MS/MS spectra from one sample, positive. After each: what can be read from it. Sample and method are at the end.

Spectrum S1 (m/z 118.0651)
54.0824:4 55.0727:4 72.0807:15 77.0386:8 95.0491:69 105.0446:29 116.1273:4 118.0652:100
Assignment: Best ion formula, uncertain: C8H8N+. RT = 369 s

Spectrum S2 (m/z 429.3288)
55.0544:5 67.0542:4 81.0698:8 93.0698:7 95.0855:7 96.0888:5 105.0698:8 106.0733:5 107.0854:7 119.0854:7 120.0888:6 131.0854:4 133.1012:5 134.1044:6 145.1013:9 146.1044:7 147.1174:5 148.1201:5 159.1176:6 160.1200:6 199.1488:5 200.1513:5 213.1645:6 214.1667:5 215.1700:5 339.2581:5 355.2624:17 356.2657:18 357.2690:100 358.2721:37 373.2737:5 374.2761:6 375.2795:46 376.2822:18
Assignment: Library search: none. Formula: undetermined. By mass alone: 145.1013 C11H13+, 133.1012 C10H13+, 119.0854 C9H11+, 107.0854 C8H11+, 105.0698 C8H9+, 95.0855 C7H11+, 93.0698 C7H9+, 81.0698 C6H9+. RT = 370 s

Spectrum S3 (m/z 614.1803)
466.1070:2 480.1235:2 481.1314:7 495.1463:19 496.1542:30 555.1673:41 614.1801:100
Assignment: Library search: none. Formula candidates: C37H28NO8+ 0.19. RT = 371 s

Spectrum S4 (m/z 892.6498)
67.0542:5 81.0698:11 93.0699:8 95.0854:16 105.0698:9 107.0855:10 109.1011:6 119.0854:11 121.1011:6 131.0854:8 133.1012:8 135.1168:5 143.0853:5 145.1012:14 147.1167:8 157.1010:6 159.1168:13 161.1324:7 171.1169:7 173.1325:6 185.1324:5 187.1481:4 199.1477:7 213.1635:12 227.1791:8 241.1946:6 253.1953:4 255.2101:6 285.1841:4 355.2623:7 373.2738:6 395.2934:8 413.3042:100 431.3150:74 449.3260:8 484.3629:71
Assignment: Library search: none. Formula: undetermined. By mass alone: 173.1325 C13H17+, 171.1169 C13H15+, 161.1324 C12H17+, 159.1168 C12H15+, 157.1010 C12H13+, 147.1167 C11H15+, 145.1012 C11H13+, 135.1168 C10H15+, 133.1012 C10H13+, 131.0854 C10H11+, 121.1011 C9H13+, 119.0854 C9H11+, 109.1011 C8H13+, 107.0855 C8H11+, 105.0698 C8H9+, 95.0854 C7H11+, 93.0699 C7H9+, 81.0698 C6H9+, 67.0542 C5H7+. RT = 372 s

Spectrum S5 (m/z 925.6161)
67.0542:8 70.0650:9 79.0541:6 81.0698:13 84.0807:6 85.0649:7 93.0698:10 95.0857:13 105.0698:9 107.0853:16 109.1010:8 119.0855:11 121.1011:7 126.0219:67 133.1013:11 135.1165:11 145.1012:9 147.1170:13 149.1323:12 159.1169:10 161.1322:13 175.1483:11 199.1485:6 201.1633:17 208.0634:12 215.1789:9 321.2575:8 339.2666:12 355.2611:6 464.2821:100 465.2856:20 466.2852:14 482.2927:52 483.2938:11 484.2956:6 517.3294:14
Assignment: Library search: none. Formula: undetermined. By mass alone: 161.1322 C12H17+, 159.1169 C12H15+, 149.1323 C11H17+, 147.1170 C11H15+, 145.1012 C11H13+, 135.1165 C10H15+, 133.1013 C10H13+, 121.1011 C9H13+, 119.0855 C9H11+, 109.1010 C8H13+, 107.0853 C8H11+, 105.0698 C8H9+, 95.0857 C7H11+, 93.0698 C7H9+, 85.0649 C5H9O+, 84.0807 C5H10N+, 81.0698 C6H9+, 79.0541 C6H7+, 70.0650 C4H8N+, 67.0542 C5H7+. RT = 372 s

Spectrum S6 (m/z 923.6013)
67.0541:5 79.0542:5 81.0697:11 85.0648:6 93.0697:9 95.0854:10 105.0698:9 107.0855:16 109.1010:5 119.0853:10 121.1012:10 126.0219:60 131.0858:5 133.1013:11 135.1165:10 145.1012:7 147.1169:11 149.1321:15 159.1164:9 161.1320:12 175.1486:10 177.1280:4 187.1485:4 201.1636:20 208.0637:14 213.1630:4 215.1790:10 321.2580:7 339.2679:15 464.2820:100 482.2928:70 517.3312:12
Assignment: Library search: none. Formula: undetermined. By mass alone: 161.1320 C12H17+, 159.1164 C12H15+, 149.1321 C11H17+, 147.1169 C11H15+, 145.1012 C11H13+, 135.1165 C10H15+, 133.1013 C10H13+, 121.1012 C9H13+, 119.0853 C9H11+, 109.1010 C8H13+, 107.0855 C8H11+, 105.0698 C8H9+, 95.0854 C7H11+, 93.0697 C7H9+, 85.0648 C5H9O+, 81.0697 C6H9+. RT = 372 s

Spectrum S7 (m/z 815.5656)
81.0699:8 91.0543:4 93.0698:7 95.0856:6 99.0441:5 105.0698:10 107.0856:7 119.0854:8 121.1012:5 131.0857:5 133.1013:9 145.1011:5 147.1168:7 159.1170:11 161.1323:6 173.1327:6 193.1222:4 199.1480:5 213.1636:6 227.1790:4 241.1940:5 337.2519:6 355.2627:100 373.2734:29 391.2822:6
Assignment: Best ion formula, uncertain: C48H79O10+. Another ion of the same compound would help confirm this. RT = 374 s.
Peaks: 81.0699 = C6H9+; 91.0543 = C7H7+; 93.0698 = C7H9+; 95.0856 = C7H11+; 99.0441 = C5H7O2+; 105.0698 = C8H9+; 107.0856 = C8H11+; 119.0854 = C9H11+; 121.1012 = C9H13+; 131.0857 = C10H11+; 133.1013 = C10H13+; 145.1011 = C11H13+; 147.1168 = C11H15+; 159.1170 = C12H15+; 161.1323 = C12H17+; 173.1327 = C13H17+; 193.1222 = C12H17O2+; 199.1480 = C15H19+; 213.1636 = C16H21+; 227.1790 = C17H23+; 241.1940 = C18H25+; 337.2519 = C24H33O+; 355.2627 = C24H35O2+; 373.2734 = C24H37O3+

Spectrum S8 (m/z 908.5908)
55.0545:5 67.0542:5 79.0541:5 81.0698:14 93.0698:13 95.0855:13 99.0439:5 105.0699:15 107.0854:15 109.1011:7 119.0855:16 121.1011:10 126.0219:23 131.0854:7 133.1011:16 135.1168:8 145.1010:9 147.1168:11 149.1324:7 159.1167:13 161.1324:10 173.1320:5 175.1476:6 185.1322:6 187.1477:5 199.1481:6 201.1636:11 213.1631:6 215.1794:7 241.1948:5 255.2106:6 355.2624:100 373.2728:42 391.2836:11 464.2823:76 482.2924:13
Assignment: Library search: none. Formula: undetermined. By mass alone: 161.1324 C12H17+, 159.1167 C12H15+, 149.1324 C11H17+, 147.1168 C11H15+, 145.1010 C11H13+, 135.1168 C10H15+, 133.1011 C10H13+, 131.0854 C10H11+, 121.1011 C9H13+, 119.0855 C9H11+, 109.1011 C8H13+, 107.0854 C8H11+, 105.0699 C8H9+, 99.0439 C5H7O2+, 95.0855 C7H11+, 93.0698 C7H9+, 81.0698 C6H9+, 67.0542 C5H7+, 55.0545 C4H7+. RT = 374 s

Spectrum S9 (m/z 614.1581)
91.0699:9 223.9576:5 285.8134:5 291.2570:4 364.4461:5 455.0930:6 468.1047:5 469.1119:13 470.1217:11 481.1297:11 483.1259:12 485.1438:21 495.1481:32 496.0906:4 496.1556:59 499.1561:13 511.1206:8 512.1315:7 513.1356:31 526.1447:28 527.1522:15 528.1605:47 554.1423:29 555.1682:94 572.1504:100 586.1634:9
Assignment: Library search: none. Formula candidates: C26H29N3NaO13+ 0.14. RT = 375 s

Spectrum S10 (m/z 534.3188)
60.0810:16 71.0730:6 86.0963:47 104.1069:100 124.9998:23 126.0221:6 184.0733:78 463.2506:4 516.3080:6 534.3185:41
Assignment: Probably PC 18:2, C26H48NO8P, as [M+H]+. RT = 375 s.
Peaks: 60.0810 = C3H10N+; 86.0963 = C5H12N+; 104.1069 = C5H14NO+; 124.9998 = C2H6O4P+; 184.0733 = C5H15NO4P+; 516.3080 = C26H47NO7P+ loss of H2O; 534.3185 = C26H49NO8P+ (precursor)

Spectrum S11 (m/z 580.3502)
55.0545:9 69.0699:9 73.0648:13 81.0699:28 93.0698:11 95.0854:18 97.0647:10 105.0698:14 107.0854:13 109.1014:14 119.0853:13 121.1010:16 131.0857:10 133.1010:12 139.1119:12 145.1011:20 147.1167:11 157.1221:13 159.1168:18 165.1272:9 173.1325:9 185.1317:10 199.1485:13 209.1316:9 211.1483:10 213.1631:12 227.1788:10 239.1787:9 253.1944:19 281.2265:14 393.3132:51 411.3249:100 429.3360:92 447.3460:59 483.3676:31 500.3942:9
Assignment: Ion C28H54NO9S+, likely [M+NH4]+ of C28H50O9S; structure open. RT = 377 s.
Peaks: 55.0545 = C4H7+; 69.0699 = C5H9+; 73.0648 = C4H9O+; 81.0699 = C6H9+; 93.0698 = C7H9+; 95.0854 = C7H11+; 97.0647 = C6H9O+; 105.0698 = C8H9+; 107.0854 = C8H11+; 109.1014 = C8H13+; 119.0853 = C9H11+; 121.1010 = C9H13+; 131.0857 = C10H11+; 133.1010 = C10H13+; 139.1119 = C9H15O+; 145.1011 = C11H13+; 147.1167 = C11H15+; 157.1221 = C9H17O2+; 159.1168 = C12H15+; 165.1272 = C11H17O+; 173.1325 = C13H17+; 185.1317 = C14H17+; 199.1485 = C15H19+; 209.1316 = C16H17+; 211.1483 = C16H19+; 213.1631 = C16H21+; 227.1788 = C17H23+; 239.1787 = C18H23+; 253.1944 = C19H25+; 281.2265 = C21H29+; 483.3676 = C28H51O6+ loss of H3NO3S; 500.3942 = C28H54NO6+ loss of SO3

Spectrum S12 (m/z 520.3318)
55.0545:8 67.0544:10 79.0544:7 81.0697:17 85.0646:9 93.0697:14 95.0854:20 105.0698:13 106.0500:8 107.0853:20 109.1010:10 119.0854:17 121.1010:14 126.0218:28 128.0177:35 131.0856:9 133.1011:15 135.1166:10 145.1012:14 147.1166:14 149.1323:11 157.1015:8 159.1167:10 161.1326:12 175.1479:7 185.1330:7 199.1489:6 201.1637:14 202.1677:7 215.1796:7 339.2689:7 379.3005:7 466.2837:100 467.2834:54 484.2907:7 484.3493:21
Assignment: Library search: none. Formula: undetermined. By mass alone: 161.1326 C12H17+, 159.1167 C12H15+, 157.1015 C12H13+, 149.1323 C11H17+, 147.1166 C11H15+, 145.1012 C11H13+, 135.1166 C10H15+, 133.1011 C10H13+, 131.0856 C10H11+, 121.1010 C9H13+, 119.0854 C9H11+, 109.1010 C8H13+, 107.0853 C8H11+, 106.0500 C3H8NO3+, 105.0698 C8H9+, 95.0854 C7H11+, 93.0697 C7H9+, 85.0646 C5H9O+, 81.0697 C6H9+, 79.0544 C6H7+, 67.0544 C5H7+, 55.0545 C4H7+. RT = 378 s

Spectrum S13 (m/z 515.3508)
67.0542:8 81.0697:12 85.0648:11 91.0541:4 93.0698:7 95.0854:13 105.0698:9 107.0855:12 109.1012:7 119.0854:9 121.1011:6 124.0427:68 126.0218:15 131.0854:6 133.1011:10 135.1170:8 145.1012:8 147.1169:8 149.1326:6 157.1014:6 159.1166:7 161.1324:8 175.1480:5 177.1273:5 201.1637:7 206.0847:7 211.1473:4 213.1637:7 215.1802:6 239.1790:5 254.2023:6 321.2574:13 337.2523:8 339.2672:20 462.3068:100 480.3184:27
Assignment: Ion C27H51N2O5S+, likely [M+NH4]+ of C27H47NO5S; structure open. Class: Steroids and steroid derivatives. RT = 379 s.
Peaks: 67.0542 = C5H7+; 81.0697 = C6H9+; 85.0648 = C5H9O+; 91.0541 = C7H7+; 93.0698 = C7H9+; 95.0854 = C7H11+; 105.0698 = C8H9+; 107.0855 = C8H11+; 109.1012 = C8H13+; 119.0854 = C9H11+; 121.1011 = C9H13+; 124.0427 = C3H10NO2S+; 126.0218 = C2H8NO3S+; 131.0854 = C10H11+; 133.1011 = C10H13+; 135.1170 = C10H15+; 145.1012 = C11H13+; 147.1169 = C11H15+; 149.1326 = C11H17+; 157.1014 = C12H13+; 159.1166 = C12H15+; 161.1324 = C12H17+; 175.1480 = C13H19+; 177.1273 = C12H17O+; 201.1637 = C15H21+; 206.0847 = C8H16NO3S+; 211.1473 = C16H19+; 213.1637 = C16H21+; 215.1802 = C16H23+; 239.1790 = C18H23+; 339.2672 = C24H35O+ loss of C3H16N2O4S
Candidates for C27H47NO5S [M+NH4]+, with the chance of each: CC(CCC(=O)NCCS(C)(=O)=O)C1CCC2C3C(O)CC4CC(O)CCC4(C)C3CCC12C (0.47); CC(CCC(=O)NCCS(C)(=O)=O)C1CCC2C3CCC4CC(O)CCC4(C)C3CC(O)C12C (0.06); something else (0.47)

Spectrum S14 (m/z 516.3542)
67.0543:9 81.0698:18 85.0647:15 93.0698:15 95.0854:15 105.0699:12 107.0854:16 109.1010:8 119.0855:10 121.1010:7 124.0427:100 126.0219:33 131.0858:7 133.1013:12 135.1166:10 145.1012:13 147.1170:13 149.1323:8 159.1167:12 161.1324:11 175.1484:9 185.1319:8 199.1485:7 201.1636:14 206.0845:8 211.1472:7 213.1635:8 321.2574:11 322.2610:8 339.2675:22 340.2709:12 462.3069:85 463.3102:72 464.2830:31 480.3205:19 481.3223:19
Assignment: Ion C27H51N2O5S+, likely [M+NH4]+ of C27H47NO5S; structure open. What was isolated is the M+1 isotope of that ion. RT = 379 s

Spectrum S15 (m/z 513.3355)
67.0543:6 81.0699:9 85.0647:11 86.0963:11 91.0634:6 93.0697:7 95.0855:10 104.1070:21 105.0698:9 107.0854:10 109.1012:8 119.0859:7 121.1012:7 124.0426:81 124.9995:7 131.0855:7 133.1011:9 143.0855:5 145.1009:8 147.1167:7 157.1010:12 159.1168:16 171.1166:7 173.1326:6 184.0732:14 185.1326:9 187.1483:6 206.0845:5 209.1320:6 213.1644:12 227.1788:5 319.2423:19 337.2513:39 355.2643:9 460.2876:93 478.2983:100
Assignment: Best ion formula, uncertain: C27H49N2O5S+. Class: Steroids and steroid derivatives. RT = 381 s.
Peaks: 67.0543 = C5H7+; 81.0699 = C6H9+; 85.0647 = C5H9O+; 86.0963 = C5H12N+; 93.0697 = C7H9+; 95.0855 = C7H11+; 104.1070 = C5H14NO+; 105.0698 = C8H9+; 107.0854 = C8H11+; 109.1012 = C8H13+; 119.0859 = C9H11+; 121.1012 = C9H13+; 124.0426 = C3H10NO2S+; 131.0855 = C10H11+; 133.1011 = C10H13+; 143.0855 = C11H11+; 145.1009 = C11H13+; 147.1167 = C11H15+; 157.1010 = C12H13+; 159.1168 = C12H15+; 171.1166 = C13H15+; 173.1326 = C13H17+; 184.0732 = C9H12O4+•; 185.1326 = C14H17+; 187.1483 = C14H19+; 206.0845 = C8H16NO3S+; 213.1644 = C16H21+; 227.1788 = C17H23+; 355.2643 = C24H35O2+ loss of C3H14N2O3S; 460.2876 = C27H42NO3S+ loss of 2 H2O + NH3; 478.2983 = C27H44NO4S+ loss of H2O + NH3
Candidates for C27H45NO5S [M+NH4]+, with the chance of each: CC(CCC(=O)NCCS(C)(=O)=O)C1CCC2C3C(O)CC4CC(=O)CCC4(C)C3CCC12C (in silico) (0.11); something else (0.89)

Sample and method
Sample origin: Mus musculus
Mass spectrometer: Q Exactive
Study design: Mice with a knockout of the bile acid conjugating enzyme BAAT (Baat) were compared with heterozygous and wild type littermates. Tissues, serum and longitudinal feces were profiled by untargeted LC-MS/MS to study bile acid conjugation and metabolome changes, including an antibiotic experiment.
Extract: 70% methanol
Material: blood serum
Data set: BAAT knockout mouse metabolome
